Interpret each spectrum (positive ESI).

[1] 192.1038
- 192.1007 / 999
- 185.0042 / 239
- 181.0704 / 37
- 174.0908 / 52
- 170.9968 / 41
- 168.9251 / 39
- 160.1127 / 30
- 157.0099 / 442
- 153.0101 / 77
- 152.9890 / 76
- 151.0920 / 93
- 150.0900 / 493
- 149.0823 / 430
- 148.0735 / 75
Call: Tentative composition C11H14NO2+. Observed at 20 s.

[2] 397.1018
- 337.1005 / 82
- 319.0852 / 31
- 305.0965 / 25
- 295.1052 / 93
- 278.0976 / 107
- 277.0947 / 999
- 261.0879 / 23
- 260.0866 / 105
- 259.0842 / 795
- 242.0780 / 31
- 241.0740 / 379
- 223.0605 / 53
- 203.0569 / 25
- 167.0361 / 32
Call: Tentative formulas, best first: C12H21N4O9S+, score 0.23. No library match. Observed at 30 s.

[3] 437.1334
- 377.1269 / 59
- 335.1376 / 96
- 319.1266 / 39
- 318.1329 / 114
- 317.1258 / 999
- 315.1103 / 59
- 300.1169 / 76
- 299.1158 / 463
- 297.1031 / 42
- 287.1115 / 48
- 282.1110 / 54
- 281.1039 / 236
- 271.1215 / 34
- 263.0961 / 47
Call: Tentative formulas, best first: C15H25N4O9S+, score 0.13. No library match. Observed at 60 s.

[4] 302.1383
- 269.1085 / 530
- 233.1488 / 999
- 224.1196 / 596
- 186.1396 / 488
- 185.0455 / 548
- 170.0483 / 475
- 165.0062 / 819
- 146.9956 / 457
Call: Tentative composition C17H20NO4+. Some main peaks are unassigned, so the spectrum may be mixed. Observed at 70 s.

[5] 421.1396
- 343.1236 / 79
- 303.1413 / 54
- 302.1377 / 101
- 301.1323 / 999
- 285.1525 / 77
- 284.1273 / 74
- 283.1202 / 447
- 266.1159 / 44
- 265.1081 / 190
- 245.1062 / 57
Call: Tentative formulas, best first: C18H26N2NaO6S+, score 0.12. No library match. Observed at 86 s.

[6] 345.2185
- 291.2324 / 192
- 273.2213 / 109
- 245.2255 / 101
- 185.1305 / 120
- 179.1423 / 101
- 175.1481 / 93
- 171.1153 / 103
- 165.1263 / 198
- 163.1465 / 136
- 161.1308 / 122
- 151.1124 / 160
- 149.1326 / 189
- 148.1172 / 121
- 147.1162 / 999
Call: Low-mass fragments fit 171.1153 C13H15+, 165.1263 C11H17O+, 147.1162 C11H15+. Tentative formulas, best first: C18H34O4P+, score 0.17. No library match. Observed at 109 s.

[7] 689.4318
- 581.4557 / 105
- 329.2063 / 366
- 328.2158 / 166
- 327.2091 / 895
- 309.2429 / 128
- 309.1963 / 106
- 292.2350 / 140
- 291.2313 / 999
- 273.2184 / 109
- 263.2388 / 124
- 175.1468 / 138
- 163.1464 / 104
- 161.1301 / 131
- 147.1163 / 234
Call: Low-mass fragments fit 147.1163 C11H15+. No formula scored well. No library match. Observed at 111 s.

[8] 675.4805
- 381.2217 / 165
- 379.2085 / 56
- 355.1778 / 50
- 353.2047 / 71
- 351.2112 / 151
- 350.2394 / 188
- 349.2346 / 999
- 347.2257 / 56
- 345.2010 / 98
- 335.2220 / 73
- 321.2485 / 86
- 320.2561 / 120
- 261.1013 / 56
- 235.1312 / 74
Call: Tentative composition C38H68NaO8+. Confidence 0.65. Observed at 134 s.
Fragment ions: 235.1312: C14H19O3+; 345.2010: C19H30NaO4+; 349.2346: C21H33O4+; 351.2112: C18H32NaO5+; 379.2085: C21H31O6+; 381.2217: C19H34NaO6+

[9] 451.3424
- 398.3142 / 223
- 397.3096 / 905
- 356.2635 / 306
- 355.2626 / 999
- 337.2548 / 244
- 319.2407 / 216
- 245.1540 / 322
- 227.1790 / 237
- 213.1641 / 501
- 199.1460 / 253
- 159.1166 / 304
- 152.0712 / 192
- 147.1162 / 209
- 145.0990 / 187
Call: Ion C27H47O5+, likely [M+H]+ of C27H46O5; structure open. Observed at 160 s.

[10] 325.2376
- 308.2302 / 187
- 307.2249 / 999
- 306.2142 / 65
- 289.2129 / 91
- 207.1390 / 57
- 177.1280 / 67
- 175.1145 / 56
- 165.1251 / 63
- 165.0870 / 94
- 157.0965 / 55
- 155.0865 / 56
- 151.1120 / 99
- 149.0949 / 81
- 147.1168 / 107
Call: Neutral losses: H2O to 307.2249. Tentative formulas, best first: C19H33O4+, score 0.54. If right, neutral C19H32O4, [M+H]+. Assuming C19H33O4+: fragment formulas: 307.2249 C19H31O3+, 149.0949 C10H13O+, 147.1168 C11H15+. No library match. Observed at 162 s.

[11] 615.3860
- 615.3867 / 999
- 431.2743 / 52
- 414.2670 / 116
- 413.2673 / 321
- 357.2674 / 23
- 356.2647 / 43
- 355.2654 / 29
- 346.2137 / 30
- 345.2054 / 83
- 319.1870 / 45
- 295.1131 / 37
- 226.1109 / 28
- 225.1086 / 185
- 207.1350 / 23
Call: Tentative composition C34H56NaO8+. This ion alone may not settle the call. Confidence 0.67. Observed at 169 s.
Fragment ions: 207.1350: C11H20NaO2+; 225.1086: C10H18NaO4+; 295.1131: C13H20NaO6+; 319.1870: C17H28NaO4+; 413.2673: C26H37O4+; 431.2743: C24H40NaO5+; 615.3867: C34H56NaO8+ precursor

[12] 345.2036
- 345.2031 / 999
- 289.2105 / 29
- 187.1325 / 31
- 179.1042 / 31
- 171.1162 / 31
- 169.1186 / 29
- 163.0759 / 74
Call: Tentative composition C19H30NaO4+. Observed at 170 s.

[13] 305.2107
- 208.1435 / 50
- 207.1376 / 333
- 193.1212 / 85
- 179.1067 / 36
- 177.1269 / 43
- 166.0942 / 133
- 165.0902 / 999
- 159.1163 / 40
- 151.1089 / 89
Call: Tentative composition C19H29O3+. Confidence 0.88. Observed at 171 s.
Fragment ions: 159.1163: C12H15+; 165.0902: C10H13O2+; 177.1269: C12H17O+; 193.1212: C12H17O2+; 207.1376: C13H19O2+

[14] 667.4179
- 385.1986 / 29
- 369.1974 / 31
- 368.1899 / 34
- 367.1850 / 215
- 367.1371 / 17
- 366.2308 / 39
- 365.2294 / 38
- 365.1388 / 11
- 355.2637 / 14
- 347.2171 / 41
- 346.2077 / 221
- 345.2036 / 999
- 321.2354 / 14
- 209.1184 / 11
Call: Tentative composition C38H60NaO8+. Confidence 0.84. Observed at 171 s.
Fragment ions: 345.2036: C21H29O4+; 347.2171: C19H32NaO4+; 367.1850: C21H28NaO4+

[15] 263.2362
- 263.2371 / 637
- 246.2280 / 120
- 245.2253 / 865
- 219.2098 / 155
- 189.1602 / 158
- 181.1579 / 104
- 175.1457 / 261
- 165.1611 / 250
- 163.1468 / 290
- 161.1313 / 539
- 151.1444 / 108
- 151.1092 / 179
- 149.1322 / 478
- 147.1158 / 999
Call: Neutral losses: H2O to 245.2253. Tentative formulas, best first: C18H31O+, score 0.94. Assuming C18H31O+: main product ions: 245.2253 C18H29+, 219.2098 C16H27+, 181.1579 C12H21O+, 161.1313 C12H17+, 147.1158 C11H15+. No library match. Observed at 173 s.

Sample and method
Mass spectrometer: maXis
Study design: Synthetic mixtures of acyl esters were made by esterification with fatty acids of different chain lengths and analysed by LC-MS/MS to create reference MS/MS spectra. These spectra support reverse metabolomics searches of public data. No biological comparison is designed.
Method: LC-MS/MS, maXis Q-ToF, positive mode
Run type: standard
Material: synthetic acyl ester mixture with fatty acid C19:2
Dataset: Synthetic mixtures of acyl esters
Accession: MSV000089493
